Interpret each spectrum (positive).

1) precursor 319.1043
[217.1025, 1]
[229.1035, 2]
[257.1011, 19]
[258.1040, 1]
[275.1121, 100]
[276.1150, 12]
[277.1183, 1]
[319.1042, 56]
Ranked ion formulas (unconfirmed): C13H19O9+ (64% of fragment height). RT = 189 s

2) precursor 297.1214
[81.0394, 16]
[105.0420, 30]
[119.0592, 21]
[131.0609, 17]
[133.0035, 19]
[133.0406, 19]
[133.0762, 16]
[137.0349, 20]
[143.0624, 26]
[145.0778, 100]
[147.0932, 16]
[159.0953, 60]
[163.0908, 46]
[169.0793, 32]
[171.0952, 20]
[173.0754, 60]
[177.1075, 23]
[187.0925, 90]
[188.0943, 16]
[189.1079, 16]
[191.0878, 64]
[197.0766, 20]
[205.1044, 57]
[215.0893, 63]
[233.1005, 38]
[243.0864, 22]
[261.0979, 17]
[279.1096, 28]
Tentative composition C13H13N8O+. This ion alone may not settle the call. Much of the strong signal is not assigned to this ion. RT = 197 s

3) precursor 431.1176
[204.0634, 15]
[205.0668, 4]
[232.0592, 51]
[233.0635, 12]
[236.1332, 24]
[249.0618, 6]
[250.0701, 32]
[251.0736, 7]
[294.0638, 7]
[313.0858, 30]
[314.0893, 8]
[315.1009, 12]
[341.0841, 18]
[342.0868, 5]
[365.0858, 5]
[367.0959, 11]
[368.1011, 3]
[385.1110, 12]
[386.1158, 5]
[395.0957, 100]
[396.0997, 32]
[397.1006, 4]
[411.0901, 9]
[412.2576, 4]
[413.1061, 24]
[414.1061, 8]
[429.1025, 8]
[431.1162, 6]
Precursor loses H2O to 413.1061, 2 H2O to 395.0957, CH2O2 to 385.1110. RT = 212 s

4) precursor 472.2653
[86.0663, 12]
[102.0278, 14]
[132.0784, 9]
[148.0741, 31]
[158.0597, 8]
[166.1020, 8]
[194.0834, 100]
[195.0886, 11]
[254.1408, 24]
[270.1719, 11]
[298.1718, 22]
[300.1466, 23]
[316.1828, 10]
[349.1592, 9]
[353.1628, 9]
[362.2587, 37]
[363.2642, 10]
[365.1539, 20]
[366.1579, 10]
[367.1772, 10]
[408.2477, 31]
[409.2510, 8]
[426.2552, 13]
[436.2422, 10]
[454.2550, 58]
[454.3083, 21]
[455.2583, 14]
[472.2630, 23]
Precursor loses H2O to 454.2550, CH2O2 + H2O to 408.2477. RT = 260 s

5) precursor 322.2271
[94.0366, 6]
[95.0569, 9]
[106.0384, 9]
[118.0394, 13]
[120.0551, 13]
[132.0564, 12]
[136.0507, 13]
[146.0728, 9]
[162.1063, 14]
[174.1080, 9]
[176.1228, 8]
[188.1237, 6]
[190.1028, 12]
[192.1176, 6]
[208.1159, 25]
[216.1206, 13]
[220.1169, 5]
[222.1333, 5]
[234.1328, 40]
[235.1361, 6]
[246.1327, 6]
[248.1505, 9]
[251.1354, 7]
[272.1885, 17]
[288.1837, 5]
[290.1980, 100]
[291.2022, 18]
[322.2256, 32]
Low-mass fragments fit 120.0551 C6H6N3+, 118.0394 C6H4N3+. RT = 275 s

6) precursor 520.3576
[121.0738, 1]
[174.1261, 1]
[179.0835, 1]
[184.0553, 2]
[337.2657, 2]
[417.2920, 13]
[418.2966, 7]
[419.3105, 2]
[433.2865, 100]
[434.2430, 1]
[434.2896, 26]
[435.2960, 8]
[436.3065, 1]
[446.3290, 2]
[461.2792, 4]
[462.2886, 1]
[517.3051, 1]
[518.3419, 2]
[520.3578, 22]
Ranked ion formulas (unconfirmed): C29H50N3O3S+ (72% of fragment height). RT = 374 s

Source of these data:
Source: Cortinarius alboviolaceus
Acquired on: impact HD
This injection: material: mushroom fruiting body tissue; extract: methanol; setting: wild collected, mushroom festival, rural
Data set: Mount Pisgah Mushrooms 2019 Samples
